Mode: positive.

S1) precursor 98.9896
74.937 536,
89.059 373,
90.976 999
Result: Likely inorganic or metal-containing ion. Estimated probability 0.80. Retention time: 6.4 min.

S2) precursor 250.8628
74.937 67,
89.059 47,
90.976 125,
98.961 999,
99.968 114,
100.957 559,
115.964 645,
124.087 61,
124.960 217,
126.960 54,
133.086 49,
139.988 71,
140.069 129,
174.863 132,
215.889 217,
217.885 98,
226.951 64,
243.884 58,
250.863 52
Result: Likely inorganic or metal-containing ion. Estimated probability 0.80. Retention time: 6.4 min.

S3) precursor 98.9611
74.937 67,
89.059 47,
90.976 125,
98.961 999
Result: Likely inorganic or metal-containing ion. Estimated probability 0.80. Retention time: 6.4 min.

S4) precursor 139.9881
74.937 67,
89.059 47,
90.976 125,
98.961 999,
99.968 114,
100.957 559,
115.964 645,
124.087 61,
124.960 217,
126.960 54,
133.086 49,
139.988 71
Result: Likely inorganic or metal-containing ion. Estimated probability 0.80. Retention time: 6.4 min.

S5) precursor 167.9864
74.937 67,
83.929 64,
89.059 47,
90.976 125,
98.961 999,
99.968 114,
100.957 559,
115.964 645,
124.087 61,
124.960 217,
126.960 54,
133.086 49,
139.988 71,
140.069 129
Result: Likely inorganic or metal-containing ion. Estimated probability 0.80. Retention time: 6.4 min.

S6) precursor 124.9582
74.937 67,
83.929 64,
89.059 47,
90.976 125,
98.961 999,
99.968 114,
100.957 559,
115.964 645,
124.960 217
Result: Likely inorganic or metal-containing ion. Estimated probability 0.80. Retention time: 6.4 min.

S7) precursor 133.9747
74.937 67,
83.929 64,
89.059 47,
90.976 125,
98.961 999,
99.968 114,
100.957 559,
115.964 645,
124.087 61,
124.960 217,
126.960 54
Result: Likely inorganic or metal-containing ion. Estimated probability 0.80. Retention time: 6.4 min.

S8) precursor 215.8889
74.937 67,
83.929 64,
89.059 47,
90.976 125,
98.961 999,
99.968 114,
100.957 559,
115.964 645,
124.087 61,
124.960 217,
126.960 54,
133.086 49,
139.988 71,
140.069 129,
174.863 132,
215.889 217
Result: Likely inorganic or metal-containing ion. Estimated probability 0.80. Retention time: 6.4 min.

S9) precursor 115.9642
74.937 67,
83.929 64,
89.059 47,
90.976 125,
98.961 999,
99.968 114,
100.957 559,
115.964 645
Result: Likely inorganic or metal-containing ion. Estimated probability 0.80. Retention time: 6.4 min.

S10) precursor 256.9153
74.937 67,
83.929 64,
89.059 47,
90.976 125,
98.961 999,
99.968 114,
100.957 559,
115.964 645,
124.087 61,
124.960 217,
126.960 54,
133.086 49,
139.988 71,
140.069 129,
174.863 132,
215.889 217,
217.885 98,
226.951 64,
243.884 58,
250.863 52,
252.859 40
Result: Likely inorganic or metal-containing ion. Estimated probability 0.80. Retention time: 6.4 min.

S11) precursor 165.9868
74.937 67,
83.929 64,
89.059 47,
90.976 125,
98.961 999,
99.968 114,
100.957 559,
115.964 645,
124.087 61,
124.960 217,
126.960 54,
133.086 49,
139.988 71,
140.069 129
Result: Likely inorganic or metal-containing ion. Estimated probability 0.80. Retention time: 6.4 min.

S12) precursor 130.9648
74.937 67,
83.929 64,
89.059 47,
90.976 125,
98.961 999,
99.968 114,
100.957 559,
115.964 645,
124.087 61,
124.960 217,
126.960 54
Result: Likely inorganic or metal-containing ion. Estimated probability 0.65. Retention time: 6.4 min.

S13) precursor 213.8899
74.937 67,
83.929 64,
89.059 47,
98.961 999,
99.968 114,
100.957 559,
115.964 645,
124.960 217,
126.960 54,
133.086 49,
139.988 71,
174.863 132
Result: Likely inorganic or metal-containing ion. Estimated probability 0.80. Retention time: 6.4 min.

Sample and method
MS platform: SYNAPT G2-Si
This injection: method: SYNAPT G2-Si, ion mobility LC-MS; run type: blank
Project: Evaluation of Ion Mobility Spectrometry for Improving Constitutional Assignment in Natural Products Mixtures
Repository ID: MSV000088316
